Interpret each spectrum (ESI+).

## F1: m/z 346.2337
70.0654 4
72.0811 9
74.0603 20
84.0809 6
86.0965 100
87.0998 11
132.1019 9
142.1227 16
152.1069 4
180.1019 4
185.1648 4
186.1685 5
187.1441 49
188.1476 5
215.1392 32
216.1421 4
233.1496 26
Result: Tentatively Thr-Leu-Ile, CCC(C)C(NC(=O)C(CC(C)C)NC(=O)C(N)C(C)O)C(=O)O or a related isomer (C16H31N3O5, [M+H]+). Class: Polypeptides. Estimated probability 0.52. Observed at 2.2 min.
Possible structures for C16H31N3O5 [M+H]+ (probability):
  Thr-Ile-Ile, CCC(C)C(NC(=O)C(NC(=O)C(N)C(C)O)C(C)CC)C(=O)O (0.13)
  Thr-Ile-Leu, CCC(C)C(NC(=O)C(N)C(C)O)C(=O)NC(CC(C)C)C(=O)O (0.07)
  Thr-Leu-Ile, CCC(C)C(NC(=O)C(CC(C)C)NC(=O)C(N)C(C)O)C(=O)O (0.05)
  other (0.75)
Peak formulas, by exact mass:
  233.1496 C10H21N2O4+ (C6H11NO lost)
  215.1392 C10H19N2O3+ (C6H13NO2 lost)
  187.1441 C9H19N2O2+ (C7H13NO3 lost)
  185.1648 C10H21N2O+ (C6H11NO4 lost)
  180.1019 C10H14NO2+ (C6H18N2O3 lost)
  152.1069 C9H14NO+ (C7H18N2O4 lost)
  142.1227 C8H16NO+
  132.1019 C6H14NO2+
  86.0965 C5H12N+
  84.0809 C5H10N+
  74.0603 C3H8NO+
  72.0811 C4H10N+
  70.0654 C4H8N+

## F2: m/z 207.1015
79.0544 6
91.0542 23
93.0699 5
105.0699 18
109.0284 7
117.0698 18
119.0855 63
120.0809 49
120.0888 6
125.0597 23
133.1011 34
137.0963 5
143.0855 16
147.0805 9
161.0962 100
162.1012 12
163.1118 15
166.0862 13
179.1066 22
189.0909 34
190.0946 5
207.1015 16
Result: Mass differences fit H2O to 189.0909, CO to 179.1066, CH2O2 to 161.0962, CH2O2 + H2O to 143.0855. Low-mass fragments fit 143.0855 C11H11+, 119.0855 C9H11+, 117.0698 C9H9+, 105.0699 C8H9+, 93.0699 C7H9+, 91.0542 C7H7+, 79.0544 C6H7+. Observed at 2.3 min.

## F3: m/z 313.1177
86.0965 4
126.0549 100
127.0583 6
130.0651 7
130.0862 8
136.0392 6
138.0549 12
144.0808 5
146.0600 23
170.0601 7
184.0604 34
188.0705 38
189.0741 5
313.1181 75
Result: Tentatively Calipyridone C, Cc1cc(O)cc(=O)n1C(Cc1c[nH]c2ccccc12)C(=O)O (C17H16N2O4, [M+H]+). Estimated probability 0.51. Observed at 2.2 min.
Possible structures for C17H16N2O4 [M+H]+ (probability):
  Calipyridone C, Cc1cc(O)cc(=O)n1C(Cc1c[nH]c2ccccc12)C(=O)O (0.51)
  2-(2,6-dihydroxyanilino)-3-(1H-indol-3-yl)propanoic acid, O=C(O)C(Cc1c[nH]c2ccccc12)Nc1c(O)cccc1O (0.03)
  other (0.46)
Peak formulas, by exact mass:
  313.1181 C17H17N2O4+ (precursor)
  188.0705 C11H10NO2+ (C6H7NO2 lost)
  184.0604 C8H10NO4+ (C9H7N lost)
  170.0601 C11H8NO+ (C6H9NO3 lost)
  146.0600 C9H8NO+ (C8H9NO3 lost)
  144.0808 C10H10N+ (C7H7NO4 lost)
  138.0549 C7H8NO2+ (C10H9NO2 lost)
  136.0392 C7H6NO2+ (C10H11NO2 lost)
  130.0651 C9H8N+ (C8H9NO4 lost)
  126.0549 C6H8NO2+ (C11H9NO2 lost)

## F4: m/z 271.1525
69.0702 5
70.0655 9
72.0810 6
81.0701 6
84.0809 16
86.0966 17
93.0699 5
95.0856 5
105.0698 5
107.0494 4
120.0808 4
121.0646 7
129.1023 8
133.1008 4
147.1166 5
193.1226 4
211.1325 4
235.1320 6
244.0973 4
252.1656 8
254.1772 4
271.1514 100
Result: Mass differences fit 2 H2O to 235.1320, C2H4O2 to 211.1325. Low-mass fragments fit 147.1166 C11H15+, 120.0808 C8H10N+, 107.0494 C7H7O+, 105.0698 C8H9+, 95.0856 C7H11+, 93.0699 C7H9+, 86.0966 C5H12N+, 84.0809 C5H10N+, 81.0701 C6H9+, 72.0810 C4H10N+, 70.0655 C4H8N+, 69.0702 C5H9+. Observed at 2.3 min.

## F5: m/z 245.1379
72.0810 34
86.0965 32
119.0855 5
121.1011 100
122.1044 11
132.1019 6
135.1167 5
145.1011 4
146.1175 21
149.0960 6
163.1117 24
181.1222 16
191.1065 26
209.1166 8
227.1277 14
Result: Mass differences fit H2O to 227.1277, 3 H2O to 191.1065, CH2O2 + H2O to 181.1222. Low-mass fragments fit 86.0965 C5H12N+, 72.0810 C4H10N+. Observed at 2.2 min.

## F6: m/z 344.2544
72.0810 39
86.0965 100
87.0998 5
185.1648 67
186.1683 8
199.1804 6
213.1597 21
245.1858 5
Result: Tentatively Val-Leu-Ile, CCC(C)C(NC(=O)C(CC(C)C)NC(=O)C(N)C(C)C)C(=O)O or a related isomer (C17H33N3O4, [M+H]+). Class: Polypeptides. Estimated probability 0.52. Observed at 2.3 min.
Possible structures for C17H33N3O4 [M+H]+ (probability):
  Val-Ile-Ile, CCC(C)C(NC(=O)C(NC(=O)C(N)C(C)C)C(C)CC)C(=O)O (0.06)
  Val-Ile-Leu, CCC(C)C(NC(=O)C(N)C(C)C)C(=O)NC(CC(C)C)C(=O)O (0.04)
  Val-Leu-Ile, CCC(C)C(NC(=O)C(CC(C)C)NC(=O)C(N)C(C)C)C(=O)O (0.03)
  other (0.87)
Peak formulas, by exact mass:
  245.1858 C12H25N2O3+ (C5H9NO lost)
  213.1597 C11H21N2O2+ (C6H13NO2 lost)
  199.1804 C11H23N2O+ (C6H11NO3 lost)
  185.1648 C10H21N2O+ (C7H13NO3 lost)
  86.0965 C5H12N+
  72.0810 C4H10N+

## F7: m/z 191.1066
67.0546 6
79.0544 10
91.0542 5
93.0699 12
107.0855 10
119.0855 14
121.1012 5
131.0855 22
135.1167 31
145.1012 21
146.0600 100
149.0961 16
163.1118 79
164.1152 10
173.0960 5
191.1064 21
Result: The ion is C12H15O2+. Estimated probability 0.99. Observed at 2.2 min.
Peak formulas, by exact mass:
  191.1064 C12H15O2+ (precursor)
  173.0960 C12H13O+ (H2O lost)
  163.1118 C11H15O+ (CO lost)
  149.0961 C10H13O+ (C2H2O lost)
  145.1012 C11H13+ (CH2O2 lost)
  135.1167 C10H15+ (C2O2 lost)
  131.0855 C10H11+ (C2H4O2 lost)
  119.0855 C9H11+ (C3H4O2 lost)
  107.0855 C8H11+ (C4H4O2 lost)
  93.0699 C7H9+ (C5H6O2 lost)
  91.0542 C7H7+ (C5H8O2 lost)
  79.0544 C6H7+ (C6H8O2 lost)
  67.0546 C5H7+ (C7H8O2 lost)

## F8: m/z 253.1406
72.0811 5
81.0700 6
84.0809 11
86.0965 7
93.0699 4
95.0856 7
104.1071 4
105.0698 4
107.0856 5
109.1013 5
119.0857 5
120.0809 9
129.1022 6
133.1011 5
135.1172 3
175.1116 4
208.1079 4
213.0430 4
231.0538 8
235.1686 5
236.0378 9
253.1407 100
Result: Low-mass fragments fit 120.0809 C8H10N+, 109.1013 C8H13+, 104.1071 C5H14NO+, 95.0856 C7H11+, 86.0965 C5H12N+, 84.0809 C5H10N+, 81.0700 C6H9+, 72.0811 C4H10N+. Observed at 2.2 min.

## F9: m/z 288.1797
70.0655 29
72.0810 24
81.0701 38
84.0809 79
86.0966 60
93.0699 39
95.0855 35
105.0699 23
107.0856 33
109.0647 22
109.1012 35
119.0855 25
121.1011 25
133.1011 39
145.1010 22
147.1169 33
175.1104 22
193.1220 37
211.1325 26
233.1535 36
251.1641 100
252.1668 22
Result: Best ion formula, uncertain: C14H26NO5+. Estimated probability 0.78. Observed at 2.3 min.
Peak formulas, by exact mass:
  211.1325 C12H19O3+ (C2H7NO2 lost)
  193.1220 C12H17O2+ (C2H9NO3 lost)
  147.1169 C11H15+ (C3H11NO5 lost)
  145.1010 C11H13+ (C3H13NO5 lost)
  119.0855 C9H11+ (C5H15NO5 lost)
  109.1012 C8H13+ (C6H13NO5 lost)
  109.0647 C7H9O+ (C7H17NO4 lost)
  107.0856 C8H11+ (C6H15NO5 lost)
  105.0699 C8H9+ (C6H17NO5 lost)
  95.0855 C7H11+ (C7H15NO5 lost)
  93.0699 C7H9+ (C7H17NO5 lost)
  81.0701 C6H9+

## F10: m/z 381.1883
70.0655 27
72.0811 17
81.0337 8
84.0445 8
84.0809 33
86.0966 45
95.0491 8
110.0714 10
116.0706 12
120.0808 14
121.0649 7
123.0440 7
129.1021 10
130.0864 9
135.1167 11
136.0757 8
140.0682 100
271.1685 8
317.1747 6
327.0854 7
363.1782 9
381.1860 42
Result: Low-mass fragments fit 135.1167 C10H15+, 120.0808 C8H10N+, 116.0706 C5H10NO2+, 86.0966 C5H12N+, 84.0809 C5H10N+, 84.0445 C4H6NO+, 72.0811 C4H10N+, 70.0655 C4H8N+. Observed at 2.2 min.

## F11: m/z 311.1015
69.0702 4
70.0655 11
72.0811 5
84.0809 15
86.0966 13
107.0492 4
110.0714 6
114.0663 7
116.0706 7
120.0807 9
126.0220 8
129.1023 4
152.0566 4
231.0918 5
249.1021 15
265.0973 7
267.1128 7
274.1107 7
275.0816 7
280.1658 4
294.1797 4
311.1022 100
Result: Mass differences fit 2 H2O to 275.0816, CO2 to 267.1128, CH2O2 to 265.0973. Tentative formulas, best first: C17H15N2O4+ (score 0.83, explains 78%). If right, neutral C17H14N2O4, [M+H]+. Under C17H15N2O4+: assigned ions: 275.0816 C17H11N2O2+, 267.1128 C16H15N2O2+, 265.0973 C16H13N2O2+, 249.1021 C16H13N2O+, 231.0918 C16H11N2+, 120.0807 C8H10N+, 107.0492 C7H7O+, 70.0655 C4H8N+, 69.0702 C5H9+. Observed at 2.3 min.

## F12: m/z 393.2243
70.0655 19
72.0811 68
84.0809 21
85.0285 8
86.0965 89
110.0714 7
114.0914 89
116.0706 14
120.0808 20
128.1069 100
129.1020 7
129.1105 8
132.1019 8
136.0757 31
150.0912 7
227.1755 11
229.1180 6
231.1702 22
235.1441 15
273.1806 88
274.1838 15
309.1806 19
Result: Likely formula C17H32N2O8 ([M+H]+, ion C17H33N2O8+). Class: Carboxylic acids and derivatives. Estimated probability 0.84. Observed at 2.2 min.
Peak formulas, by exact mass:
  309.1806 C16H25N2O4+ (CH8O4 lost)
  273.1806 C13H25N2O4+ (C4H8O4 lost)
  231.1702 C11H23N2O3+ (C6H10O5 lost)
  229.1180 C10H17N2O4+ (C7H16O4 lost)
  227.1755 C12H23N2O2+ (C5H10O6 lost)
  150.0912 C9H12NO+
  136.0757 C8H10NO+
  132.1019 C6H14NO2+
  129.1020 C6H13N2O+
  128.1069 C7H14NO+
  120.0808 C8H10N+
  116.0706 C5H10NO2+
  114.0914 C6H12NO+
  86.0965 C5H12N+
  85.0285 C4H5O2+
  84.0809 C5H10N+
  72.0811 C4H10N+
  70.0655 C4H8N+

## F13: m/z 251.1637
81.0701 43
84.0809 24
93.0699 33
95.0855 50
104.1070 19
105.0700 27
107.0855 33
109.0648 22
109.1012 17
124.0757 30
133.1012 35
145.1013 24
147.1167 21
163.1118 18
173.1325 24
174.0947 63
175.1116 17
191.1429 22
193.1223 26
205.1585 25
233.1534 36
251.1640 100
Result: Mass differences fit H2O to 233.1534, CH2O2 to 205.1585, C2H4O2 to 191.1429. Low-mass fragments fit 173.1325 C13H17+, 147.1167 C11H15+, 145.1013 C11H13+, 109.1012 C8H13+, 107.0855 C8H11+, 105.0700 C8H9+, 104.1070 C5H14NO+, 95.0855 C7H11+, 93.0699 C7H9+, 84.0809 C5H10N+, 81.0701 C6H9+. Observed at 2.3 min.

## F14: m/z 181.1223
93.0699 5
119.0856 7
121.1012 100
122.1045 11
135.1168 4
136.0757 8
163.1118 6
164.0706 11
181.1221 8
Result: Likely formula C11H16O2 ([M+H]+, ion C11H17O2+). Estimated probability 0.88. Observed at 2.2 min.
Peak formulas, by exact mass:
  181.1221 C11H17O2+ (precursor)
  163.1118 C11H15O+ (H2O lost)
  135.1168 C10H15+ (CH2O2 lost)
  119.0856 C9H11+ (C2H6O2 lost)
  93.0699 C7H9+ (C4H8O2 lost)

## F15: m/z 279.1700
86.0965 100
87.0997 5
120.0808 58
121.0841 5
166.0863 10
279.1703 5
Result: Tentatively H-Leu-Phe-OH, CC(C)CC(N)C(=O)NC(Cc1ccccc1)C(=O)O or a related isomer (C15H22N2O3, [M+H]+). Class: Carboxylic acids and derivatives. Estimated probability 0.53. Observed at 2.2 min.
Possible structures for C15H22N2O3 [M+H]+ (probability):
  H-Leu-Phe-OH, CC(C)CC(N)C(=O)NC(Cc1ccccc1)C(=O)O (0.53)
  H-Ile-Phe, CCC(C)C(N)C(=O)NC(Cc1ccccc1)C(=O)O (0.06)
  other (0.41)
Peak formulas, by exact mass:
  279.1703 C15H23N2O3+ (precursor)
  166.0863 C9H12NO2+ (C6H11NO lost)
  120.0808 C8H10N+ (C7H13NO3 lost)
  86.0965 C5H12N+ (C10H11NO3 lost)

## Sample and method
Species: Mus musculus
MS platform: Q Exactive
Preparation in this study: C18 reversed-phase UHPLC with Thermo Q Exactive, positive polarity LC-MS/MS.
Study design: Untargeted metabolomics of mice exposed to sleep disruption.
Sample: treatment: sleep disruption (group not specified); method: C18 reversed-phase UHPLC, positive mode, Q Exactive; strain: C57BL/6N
Data set: ONR MouseStudy
Repository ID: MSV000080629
